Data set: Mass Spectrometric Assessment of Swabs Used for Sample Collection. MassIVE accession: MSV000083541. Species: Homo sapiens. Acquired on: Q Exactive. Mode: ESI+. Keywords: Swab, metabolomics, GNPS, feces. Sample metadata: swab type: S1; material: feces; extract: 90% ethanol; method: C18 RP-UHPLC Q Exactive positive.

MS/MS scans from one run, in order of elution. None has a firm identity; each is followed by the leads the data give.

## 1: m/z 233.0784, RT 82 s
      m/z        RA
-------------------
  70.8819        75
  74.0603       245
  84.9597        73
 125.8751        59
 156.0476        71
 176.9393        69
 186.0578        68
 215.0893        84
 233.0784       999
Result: The ion is C11H14NaO4+. This ion alone may not settle the call.

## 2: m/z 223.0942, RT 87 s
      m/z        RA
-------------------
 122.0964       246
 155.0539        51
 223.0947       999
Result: The ion is C10H16NaO4+. This ion alone may not settle the call.

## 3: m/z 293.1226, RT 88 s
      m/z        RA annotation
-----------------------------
  59.0497        36
  87.0441       321 C4H7O2+
  89.0598        63 C4H9O2+
  99.0446        37
 103.0391       999 C4H7O3+
 147.0651       130 C6H11O4+
 173.1866        35
Result: [M+H]+ of C12H20O8; a weak lead is 1,4,7,10,13,16-hexaoxacyclooctadecane-2,6-dione, O=C1COCC(=O)OCCOCCOCCOCCO1 or something close to it. Likely class: Carboxylic acids and derivatives.
Possible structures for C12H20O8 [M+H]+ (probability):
  1,4,7,10,13,16-hexaoxacyclooctadecane-2,11-dione, O=C1COCCOCCOC(=O)COCCOCCO1: 16%
  1,4,7,10,13,16-hexaoxacyclooctadecane-2,6-dione, O=C1COCC(=O)OCCOCCOCCOCCO1: 14%
  1,4,7,10,13,16-hexaoxacyclooctadecane-2,9-dione, O=C1COCCOCC(=O)OCCOCCOCCO1: 5%
  not listed: 65%

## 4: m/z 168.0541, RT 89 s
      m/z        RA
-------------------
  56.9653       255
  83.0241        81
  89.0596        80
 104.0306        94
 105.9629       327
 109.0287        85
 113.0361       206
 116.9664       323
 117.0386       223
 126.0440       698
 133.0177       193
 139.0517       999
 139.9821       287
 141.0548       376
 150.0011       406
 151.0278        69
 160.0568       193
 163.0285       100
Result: Mass differences fit H2O + NH3 to 133.0177, C2H2O to 126.0440. By mass alone: 109.0287 C6H5O2+, 89.0596 C4H9O2+.

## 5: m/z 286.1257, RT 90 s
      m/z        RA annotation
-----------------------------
  70.0655       271  C4H8N+
 161.9238        65
 198.0747        63 C7H13NNaO4+ (C4H8O2 lost)
 239.1512        71
 286.1271       999 C11H21NNaO6+ precursor
Result: The ion is C11H21NNaO6+. A better scan would help confirm this.

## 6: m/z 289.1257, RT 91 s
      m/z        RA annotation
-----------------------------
  90.9771        42
 124.8829        28
 156.8148        35
 185.0421        37 C12H9S+
 229.0490        45
 231.0848       126 C14H15OS+ (C3H6O lost)
 289.1262       999 C17H21O2S+ precursor
Result: Best ion formula, uncertain: C17H21O2S+.
Possible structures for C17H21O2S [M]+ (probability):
  1-[4-(2-methoxyethoxy)naphthalen-1-yl]thiolan-1-ium, COCCOc1ccc([S+]2CCCC2)c2ccccc12: 46%
  not listed: 54%

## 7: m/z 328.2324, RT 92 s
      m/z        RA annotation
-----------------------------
  89.0598       999 C4H9O2+
 103.0391        48 C4H7O3+
 107.0702        31
 133.0860       747
 177.1124       232
 195.1230        52 C8H19O5+
 239.1493        50 C10H23O6+ (C4H11NO lost)
 283.1751       710 C12H27O7+ (C2H7N lost)
 284.1789        39
Result: [M+NH4]+ of C14H30O7; best candidate, uncertain: CCOCCOCCOCCOCCOCCOCCO. Likely class: Organooxygen compounds.
Possible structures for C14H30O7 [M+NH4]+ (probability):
  CCOCCOCCOCCOCCOCCOCCO: 63%
  not listed: 37%

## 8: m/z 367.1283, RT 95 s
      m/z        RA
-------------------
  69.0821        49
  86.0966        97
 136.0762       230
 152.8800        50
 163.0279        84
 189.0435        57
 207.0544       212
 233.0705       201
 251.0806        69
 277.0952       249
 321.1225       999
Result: Mass differences fit CH2O2 to 321.1225. By mass alone: 136.0762 C8H10NO+, 86.0966 C5H12N+.

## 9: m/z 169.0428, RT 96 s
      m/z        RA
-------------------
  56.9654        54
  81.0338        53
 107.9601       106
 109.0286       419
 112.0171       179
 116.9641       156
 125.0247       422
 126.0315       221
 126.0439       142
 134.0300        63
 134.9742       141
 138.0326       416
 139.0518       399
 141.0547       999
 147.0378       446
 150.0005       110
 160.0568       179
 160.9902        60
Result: By mass alone: 81.0338 C5H5O+.

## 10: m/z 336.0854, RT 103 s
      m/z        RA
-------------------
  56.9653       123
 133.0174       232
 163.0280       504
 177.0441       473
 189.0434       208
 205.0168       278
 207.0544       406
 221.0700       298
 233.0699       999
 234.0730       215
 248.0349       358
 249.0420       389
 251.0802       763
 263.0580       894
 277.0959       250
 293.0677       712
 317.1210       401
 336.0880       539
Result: Reads as metal adduct ion.

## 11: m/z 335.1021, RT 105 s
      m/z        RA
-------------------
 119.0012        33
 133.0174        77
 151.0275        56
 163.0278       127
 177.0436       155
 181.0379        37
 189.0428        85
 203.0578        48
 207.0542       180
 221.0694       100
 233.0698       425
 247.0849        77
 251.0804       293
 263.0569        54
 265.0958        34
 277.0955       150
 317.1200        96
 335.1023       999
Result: Reads as metal adduct ion.

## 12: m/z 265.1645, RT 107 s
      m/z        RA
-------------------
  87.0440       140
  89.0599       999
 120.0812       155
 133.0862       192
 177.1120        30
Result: Formula candidates: C12H25O6+ (score 0.88, explains 78%). Top candidate: [M+H]+ of C12H24O6. Under C12H25O6+: main product ions: 89.0599 C4H9O2+, 87.0440 C4H7O2+.

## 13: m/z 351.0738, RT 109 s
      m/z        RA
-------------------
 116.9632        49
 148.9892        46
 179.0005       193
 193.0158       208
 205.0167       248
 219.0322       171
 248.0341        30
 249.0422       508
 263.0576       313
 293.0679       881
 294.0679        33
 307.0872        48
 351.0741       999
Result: Probably not a sample metabolite as such: iron adduct ion, FeC12H23O8+.

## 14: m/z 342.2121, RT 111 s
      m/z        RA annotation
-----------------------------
  87.0442       230 C4H7O2+
  89.0598       667 C4H9O2+
 103.0391       999 C4H7O3+
 103.0754        58 C5H11O2+
 131.0704       262 C6H11O3+
 133.0860       356
 147.0653       137 C6H11O4+
 163.0966       110 C7H15O4+
 165.1124        45 C7H17O4+
 175.0967       141 C8H15O4+
 177.1123       218
 191.0916       104
 235.1187        40
 251.1489       151 C11H23O6+ (C3H9NO2 lost)
 269.1596        99 C11H25O7+ (C3H7NO lost)
 279.1443        91 C12H23O7+ (C2H9NO lost)
 297.1544       557 C12H25O8+ (C2H7N lost)
 342.2126        46 C14H32NO8+ precursor
Result: [M+NH4]+ of C14H28O8; a weak lead is CCOC(=O)COCCOCCOCCOCCOCCO or something close to it.
Possible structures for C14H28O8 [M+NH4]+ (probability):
  CCOC(=O)COCCOCCOCCOCCOCCO: 42%
  not listed: 58%

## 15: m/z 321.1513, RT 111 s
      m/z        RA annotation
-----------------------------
 261.1310        81 C10H22NaO6+ (C2H4O2 lost)
 262.1342       319
 263.1358        91
 303.1412       999 C12H24NaO7+ (H2O lost)
 304.1446        62
Result: Best ion formula, uncertain: C12H26NaO8+.

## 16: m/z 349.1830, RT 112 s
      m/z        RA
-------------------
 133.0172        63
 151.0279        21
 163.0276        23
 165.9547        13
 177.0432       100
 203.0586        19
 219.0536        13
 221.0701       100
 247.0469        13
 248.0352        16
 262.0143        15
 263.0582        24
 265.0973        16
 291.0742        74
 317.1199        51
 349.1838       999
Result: The ion is C14H30NaO8+. This ion alone may not settle the call.

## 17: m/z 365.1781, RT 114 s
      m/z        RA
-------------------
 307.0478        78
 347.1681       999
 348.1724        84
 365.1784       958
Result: Mass differences fit H2O to 347.1681. Formula candidates: C15H26N4NaO5+ (score 0.08, explains 64%).

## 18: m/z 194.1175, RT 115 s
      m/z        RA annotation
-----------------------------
  58.0656       174  C3H8N+
  89.0598        58
 107.0489        22
 135.0442       643 C8H7O2+ (C3H9N lost)
 138.0663       163
 170.9141        60
 188.9241       131
 194.1177       999 C11H16NO2+ precursor
Result: [M]+ of C11H16NO2; a weak lead is (4-carboxyphenyl)methyl-trimethylazanium, C[N+](C)(C)Cc1ccc(C(=O)O)cc1 or something close to it.
Possible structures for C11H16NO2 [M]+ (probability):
  (4-carboxyphenyl)methyl-trimethylazanium, C[N+](C)(C)Cc1ccc(C(=O)O)cc1: 50%
  (3-carboxyphenyl)methyl-trimethylazanium, C[N+](C)(C)Cc1cccc(C(=O)O)c1: 3%
  not listed: 47%

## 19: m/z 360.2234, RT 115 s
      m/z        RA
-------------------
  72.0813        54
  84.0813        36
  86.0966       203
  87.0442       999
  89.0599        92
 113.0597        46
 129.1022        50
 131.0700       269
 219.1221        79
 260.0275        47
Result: By mass alone: 89.0599 C4H9O2+, 87.0442 C4H7O2+, 86.0966 C5H12N+, 72.0813 C4H10N+.

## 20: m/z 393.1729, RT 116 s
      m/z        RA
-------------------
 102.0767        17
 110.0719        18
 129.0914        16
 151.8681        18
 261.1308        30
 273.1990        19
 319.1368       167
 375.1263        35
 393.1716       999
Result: Mass differences fit C5H8O4 to 261.1308. By mass alone: 129.0914 C7H13O2+. Formula candidates: C21H29O5S+ (score 0.08, explains 59%).

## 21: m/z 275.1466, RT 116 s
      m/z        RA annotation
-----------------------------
 103.9711        36
 143.8545        32
 154.0150        33
 217.1060        41
 245.0992       318 C9H18NaO6+ (C2H6 lost)
 268.8093        34
 275.1465       999 C11H24NaO6+ precursor
Result: [M+Na]+ of C11H24O6, probably 2,5,8,11,14-Pentaoxahexadecan-16-ol, COCCOCCOCCOCCOCCO. This ion alone may not settle the call.

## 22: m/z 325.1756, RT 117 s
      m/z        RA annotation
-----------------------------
  55.0547        64   C4H7+
  83.0492        25  C5H7O+
  87.0442       127 C4H7O2+
 101.0599        71 C5H9O2+
 107.0605        46 C6H7N2+
 175.0986        15
 189.1024        64 C11H13N2O+
 207.1131       481 C11H15N2O2+
 225.1246        27
 325.1761       999 C16H25N2O5+ precursor
Result: Best ion formula, uncertain: C16H25N2O5+. This ion alone may not settle the call.

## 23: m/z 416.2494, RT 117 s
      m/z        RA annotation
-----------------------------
  86.0967        52 C5H12N+
  87.0443       108 C4H7O2+
  89.0599       999 C4H9O2+
  90.0638        54
 103.0391       250 C4H7O3+
 116.0550        52
 117.0184       264 C4H5O4+
 131.0856       223 C10H11+
 132.0894       211
 133.0863       515
 177.1139        70
 215.1187        54 C13H15N2O+
 353.1833       118
Result: C18H34N5O6+; most likely C18H33N5O6 as [M+H]+. No structure assigned. A better scan would help confirm this.

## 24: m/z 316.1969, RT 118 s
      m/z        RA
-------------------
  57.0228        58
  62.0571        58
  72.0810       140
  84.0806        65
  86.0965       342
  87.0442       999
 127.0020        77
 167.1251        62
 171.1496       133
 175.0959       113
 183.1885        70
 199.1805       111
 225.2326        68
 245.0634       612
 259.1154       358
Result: By mass alone: 171.1496 C9H19N2O+, 87.0442 C4H7O2+, 86.0965 C5H12N+, 84.0806 C5H10N+, 72.0810 C4H10N+.

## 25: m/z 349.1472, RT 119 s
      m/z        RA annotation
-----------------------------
 231.0845        45 C8H16NaO6+
 275.1103       251 C10H20NaO7+ (C3H6O2 lost)
 317.1209       999 C12H22NaO8+ (CH4O lost)
 318.1244        49
 349.1474       905 C13H26NaO9+ precursor
Result: C13H26NaO9+; most likely C13H26O9 as [M+Na]+. No structure assigned.
